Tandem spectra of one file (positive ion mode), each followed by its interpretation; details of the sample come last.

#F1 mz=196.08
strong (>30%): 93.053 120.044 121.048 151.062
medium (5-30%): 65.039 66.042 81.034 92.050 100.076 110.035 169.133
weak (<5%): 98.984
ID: The ion is C9H11N2O3+. The selected precursor is its M+1 isotope peak. Eluted at 7.4 min.

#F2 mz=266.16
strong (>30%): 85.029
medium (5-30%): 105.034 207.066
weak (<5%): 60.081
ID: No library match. No confident formula. Eluted at 7.4 min.

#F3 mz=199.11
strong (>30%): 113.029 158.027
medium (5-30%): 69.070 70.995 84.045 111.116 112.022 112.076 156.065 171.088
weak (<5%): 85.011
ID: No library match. No confident formula. By mass alone: 111.116 C8H15+, 69.070 C5H9+. Eluted at 7.4 min.

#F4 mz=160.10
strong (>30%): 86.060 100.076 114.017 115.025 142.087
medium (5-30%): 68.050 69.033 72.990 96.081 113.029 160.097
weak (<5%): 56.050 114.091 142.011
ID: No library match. No confident formula. Eluted at 7.4 min.

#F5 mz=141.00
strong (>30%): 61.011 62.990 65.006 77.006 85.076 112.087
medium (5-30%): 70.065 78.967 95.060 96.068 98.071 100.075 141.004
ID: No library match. No confident formula. Eluted at 7.4 min.

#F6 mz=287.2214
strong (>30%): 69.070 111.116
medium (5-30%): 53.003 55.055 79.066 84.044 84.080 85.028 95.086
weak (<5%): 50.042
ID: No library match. No confident formula. By mass alone: 111.116 C8H15+, 95.086 C7H11+, 85.028 C4H5O2+, 84.080 C5H10N+, 84.044 C4H6NO+, 69.070 C5H9+, 55.055 C4H7+. Eluted at 7.4 min.

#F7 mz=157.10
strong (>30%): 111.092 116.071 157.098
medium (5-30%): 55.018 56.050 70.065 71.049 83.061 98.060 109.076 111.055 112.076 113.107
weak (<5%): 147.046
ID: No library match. No confident formula. Eluted at 7.4 min.

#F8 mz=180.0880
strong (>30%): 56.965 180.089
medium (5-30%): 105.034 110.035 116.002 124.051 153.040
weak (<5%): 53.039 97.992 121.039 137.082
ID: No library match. No confident formula. By mass alone: 110.035 C4H4N3O+. Eluted at 7.5 min.

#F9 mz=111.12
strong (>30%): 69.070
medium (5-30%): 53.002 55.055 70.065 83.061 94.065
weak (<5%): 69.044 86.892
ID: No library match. No confident formula. Eluted at 7.5 min.

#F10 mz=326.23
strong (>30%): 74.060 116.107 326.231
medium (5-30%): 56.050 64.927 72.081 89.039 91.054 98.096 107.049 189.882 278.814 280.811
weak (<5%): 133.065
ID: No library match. No confident formula. By mass alone: 116.107 C6H14NO+, 107.049 C7H7O+, 98.096 C6H12N+, 91.054 C7H7+, 89.039 C7H5+, 74.060 C3H8NO+, 72.081 C4H10N+, 56.050 C3H6N+. Eluted at 7.5 min.

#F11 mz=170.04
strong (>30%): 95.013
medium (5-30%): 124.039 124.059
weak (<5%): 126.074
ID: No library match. No confident formula. By mass alone: 95.013 C5H3O2+. Eluted at 7.5 min.

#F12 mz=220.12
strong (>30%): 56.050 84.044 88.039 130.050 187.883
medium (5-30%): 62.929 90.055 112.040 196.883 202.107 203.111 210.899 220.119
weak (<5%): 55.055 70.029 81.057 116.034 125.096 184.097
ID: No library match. No confident formula. By mass alone: 130.050 C5H8NO3+, 84.044 C4H6NO+, 56.050 C3H6N+. Possible markers: 84.044 (glutamate or glutamine fragment). Eluted at 7.5 min.

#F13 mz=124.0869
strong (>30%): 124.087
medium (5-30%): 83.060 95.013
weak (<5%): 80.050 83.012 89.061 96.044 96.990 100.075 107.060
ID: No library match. No confident formula. By mass alone: 107.060 C6H7N2+, 83.060 C4H7N2+, 80.050 C5H6N+. Eluted at 7.5 min.

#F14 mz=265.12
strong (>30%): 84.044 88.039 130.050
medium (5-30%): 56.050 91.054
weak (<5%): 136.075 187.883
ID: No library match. No confident formula. By mass alone: 130.050 C5H8NO3+, 91.054 C7H7+, 88.039 C3H6NO2+, 84.044 C4H6NO+, 56.050 C3H6N+. Possible markers: 91.054 (benzyl or tropylium), 84.044 (glutamate or glutamine fragment). Eluted at 7.5 min.

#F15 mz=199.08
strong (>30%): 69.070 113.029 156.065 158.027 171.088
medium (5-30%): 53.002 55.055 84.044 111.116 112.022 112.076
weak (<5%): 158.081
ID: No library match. No confident formula. By mass alone: 111.116 C8H15+, 69.070 C5H9+, 55.055 C4H7+. Eluted at 7.5 min.

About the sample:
Organism or sample type: Homo sapiens
Acquired on: Q Exactive
Material: urine
Clinical group: resistant hypertension patients
Smoking: NonSmoker
Method: pHILIC, Q Exactive, positive mode MS/MS
Extract: chloroform/methanol/water (1:3:1)
Project: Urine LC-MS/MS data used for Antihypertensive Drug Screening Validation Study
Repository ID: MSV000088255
